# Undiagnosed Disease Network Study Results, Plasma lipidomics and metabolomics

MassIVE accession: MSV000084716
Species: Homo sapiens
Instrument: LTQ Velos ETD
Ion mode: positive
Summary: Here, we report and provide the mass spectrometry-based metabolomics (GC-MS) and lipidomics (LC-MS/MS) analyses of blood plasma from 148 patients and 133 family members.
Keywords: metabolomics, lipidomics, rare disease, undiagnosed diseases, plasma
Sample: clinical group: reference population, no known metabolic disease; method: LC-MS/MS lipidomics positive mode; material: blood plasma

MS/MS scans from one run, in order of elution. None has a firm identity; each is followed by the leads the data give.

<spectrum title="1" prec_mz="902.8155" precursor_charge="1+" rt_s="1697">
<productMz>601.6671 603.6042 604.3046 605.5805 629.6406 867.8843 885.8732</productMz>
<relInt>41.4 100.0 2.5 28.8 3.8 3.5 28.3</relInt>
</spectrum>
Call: Best ion formula, uncertain: C57H108NO6+.

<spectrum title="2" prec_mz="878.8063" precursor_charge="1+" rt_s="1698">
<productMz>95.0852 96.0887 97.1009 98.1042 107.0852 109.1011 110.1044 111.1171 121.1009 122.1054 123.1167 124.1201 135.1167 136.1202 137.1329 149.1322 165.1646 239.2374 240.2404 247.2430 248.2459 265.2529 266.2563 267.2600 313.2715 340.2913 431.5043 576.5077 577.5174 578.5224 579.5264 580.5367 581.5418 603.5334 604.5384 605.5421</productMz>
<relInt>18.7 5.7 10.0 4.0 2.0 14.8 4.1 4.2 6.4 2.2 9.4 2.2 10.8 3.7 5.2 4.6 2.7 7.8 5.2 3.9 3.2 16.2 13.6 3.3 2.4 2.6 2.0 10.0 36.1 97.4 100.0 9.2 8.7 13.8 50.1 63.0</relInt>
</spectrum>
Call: Best ion formula, uncertain: C55H106NO6+. The selected precursor is its M+2 isotope peak.

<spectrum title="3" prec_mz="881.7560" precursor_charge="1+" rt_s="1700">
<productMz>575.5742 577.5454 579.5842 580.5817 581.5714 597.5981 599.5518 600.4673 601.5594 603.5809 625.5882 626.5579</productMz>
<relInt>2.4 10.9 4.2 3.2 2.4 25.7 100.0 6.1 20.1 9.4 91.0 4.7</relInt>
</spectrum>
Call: The ion is C55H102NaO6+. This scan alone may not settle the call.

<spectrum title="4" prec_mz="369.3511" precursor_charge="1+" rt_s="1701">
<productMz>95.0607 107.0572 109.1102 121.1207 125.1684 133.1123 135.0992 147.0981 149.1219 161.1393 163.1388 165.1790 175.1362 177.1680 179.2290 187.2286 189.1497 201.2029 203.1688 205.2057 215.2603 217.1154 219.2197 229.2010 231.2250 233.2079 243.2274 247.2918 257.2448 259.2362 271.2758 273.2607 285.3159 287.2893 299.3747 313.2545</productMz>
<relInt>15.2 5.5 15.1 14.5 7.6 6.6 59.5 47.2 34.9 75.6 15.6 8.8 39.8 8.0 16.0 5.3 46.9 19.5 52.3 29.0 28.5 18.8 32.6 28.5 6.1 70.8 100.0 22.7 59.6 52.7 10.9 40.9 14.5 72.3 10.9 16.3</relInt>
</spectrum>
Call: Best ion formula, uncertain: C27H45+. This scan alone may not settle the call. Much of the strong signal is not assigned to this ion.

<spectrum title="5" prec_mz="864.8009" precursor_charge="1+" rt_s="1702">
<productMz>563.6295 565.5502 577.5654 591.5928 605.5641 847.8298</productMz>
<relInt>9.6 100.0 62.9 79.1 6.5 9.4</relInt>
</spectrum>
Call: Best ion formula, uncertain: C54H106NO6+. This scan alone may not settle the call.

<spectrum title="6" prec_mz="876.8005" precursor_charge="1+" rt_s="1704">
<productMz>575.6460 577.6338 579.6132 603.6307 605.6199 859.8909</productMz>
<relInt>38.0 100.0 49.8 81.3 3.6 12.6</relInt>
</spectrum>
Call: The ion is C55H106NO6+. This scan alone may not settle the call.

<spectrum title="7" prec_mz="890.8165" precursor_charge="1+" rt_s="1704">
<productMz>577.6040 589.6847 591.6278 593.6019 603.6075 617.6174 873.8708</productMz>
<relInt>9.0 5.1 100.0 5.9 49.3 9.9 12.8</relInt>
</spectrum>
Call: The ion is C56H108NO6+. This scan alone may not settle the call.

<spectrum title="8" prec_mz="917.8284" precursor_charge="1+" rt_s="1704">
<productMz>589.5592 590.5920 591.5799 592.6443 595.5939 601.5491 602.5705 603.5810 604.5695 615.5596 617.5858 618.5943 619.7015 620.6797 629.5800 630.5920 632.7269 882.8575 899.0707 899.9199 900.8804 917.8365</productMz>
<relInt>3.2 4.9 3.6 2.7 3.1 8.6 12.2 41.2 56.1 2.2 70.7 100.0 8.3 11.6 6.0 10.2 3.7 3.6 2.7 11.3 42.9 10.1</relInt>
<ann>"" "" "" "" "" "" "C36H76NO5+" "C39H75N2O2+" "" "" "C41H77O3+" "" "" "" "" "" "" "" "" "" "" "C57H109N2O6+ precursor"</ann>
</spectrum>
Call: Best ion formula, uncertain: C57H109N2O6+. Another ion of the same compound would help confirm this.

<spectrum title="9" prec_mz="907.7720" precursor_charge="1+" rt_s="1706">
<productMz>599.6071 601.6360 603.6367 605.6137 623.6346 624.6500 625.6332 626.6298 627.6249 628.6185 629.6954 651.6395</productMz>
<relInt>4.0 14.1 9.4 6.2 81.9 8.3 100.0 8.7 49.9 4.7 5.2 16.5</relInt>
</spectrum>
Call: The ion is C57H104NaO6+. This scan alone may not settle the call.

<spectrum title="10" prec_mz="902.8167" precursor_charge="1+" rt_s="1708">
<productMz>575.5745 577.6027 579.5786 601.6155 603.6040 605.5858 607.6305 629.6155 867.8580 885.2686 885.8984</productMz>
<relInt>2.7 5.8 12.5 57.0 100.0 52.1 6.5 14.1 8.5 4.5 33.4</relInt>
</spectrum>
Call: Best ion formula, uncertain: C57H108NO6+. This scan alone may not settle the call.

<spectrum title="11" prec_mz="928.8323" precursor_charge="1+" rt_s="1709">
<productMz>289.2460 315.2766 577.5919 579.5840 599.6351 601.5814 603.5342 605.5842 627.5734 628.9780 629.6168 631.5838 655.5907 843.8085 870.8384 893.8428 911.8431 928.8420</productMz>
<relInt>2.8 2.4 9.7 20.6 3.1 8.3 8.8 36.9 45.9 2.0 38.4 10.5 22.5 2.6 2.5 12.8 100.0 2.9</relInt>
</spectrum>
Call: Best ion formula, uncertain: C59H110NO6+.

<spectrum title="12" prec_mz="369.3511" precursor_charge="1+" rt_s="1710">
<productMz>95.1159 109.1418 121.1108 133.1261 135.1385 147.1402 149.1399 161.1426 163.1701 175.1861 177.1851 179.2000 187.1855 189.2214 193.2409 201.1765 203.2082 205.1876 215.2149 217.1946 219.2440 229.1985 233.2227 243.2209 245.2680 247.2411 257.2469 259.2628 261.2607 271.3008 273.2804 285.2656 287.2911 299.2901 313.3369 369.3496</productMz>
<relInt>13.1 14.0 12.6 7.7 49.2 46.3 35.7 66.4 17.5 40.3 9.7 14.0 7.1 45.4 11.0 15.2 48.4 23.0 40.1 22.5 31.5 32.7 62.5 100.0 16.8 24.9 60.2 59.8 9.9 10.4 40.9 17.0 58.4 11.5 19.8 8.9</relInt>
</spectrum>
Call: The ion is C27H45+. This scan alone may not settle the call. Much of the strong signal is not assigned to this ion.

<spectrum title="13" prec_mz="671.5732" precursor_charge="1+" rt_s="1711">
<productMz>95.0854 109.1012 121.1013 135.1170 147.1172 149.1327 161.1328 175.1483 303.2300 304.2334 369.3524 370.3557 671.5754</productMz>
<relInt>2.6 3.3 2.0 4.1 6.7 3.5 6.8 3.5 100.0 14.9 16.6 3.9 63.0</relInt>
<ann>"" "" "" "C10H15+" "C11H15+" "" "C12H17+" "" "C18H32NaO2+" "" "C27H45+" "" "C45H76NaO2+ precursor"</ann>
</spectrum>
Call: Tentatively the lipid CE 18:2 (C45H76O2, [M+Na]+).

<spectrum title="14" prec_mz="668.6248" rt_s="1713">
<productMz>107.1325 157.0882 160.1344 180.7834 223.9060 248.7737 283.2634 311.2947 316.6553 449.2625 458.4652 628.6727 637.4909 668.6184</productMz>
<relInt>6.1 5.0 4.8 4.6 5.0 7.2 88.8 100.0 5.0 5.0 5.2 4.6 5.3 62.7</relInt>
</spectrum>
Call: Tentatively the lipid CE 18:2 (C45H76O2, [M+NH4]+). The selected precursor is its M+2 isotope peak.

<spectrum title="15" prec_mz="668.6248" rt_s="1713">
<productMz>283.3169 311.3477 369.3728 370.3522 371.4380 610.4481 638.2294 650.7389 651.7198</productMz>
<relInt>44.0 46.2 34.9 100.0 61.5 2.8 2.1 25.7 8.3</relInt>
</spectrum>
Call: Best ion formula, uncertain: C45H80NO2+. The selected precursor is its M+2 isotope peak.
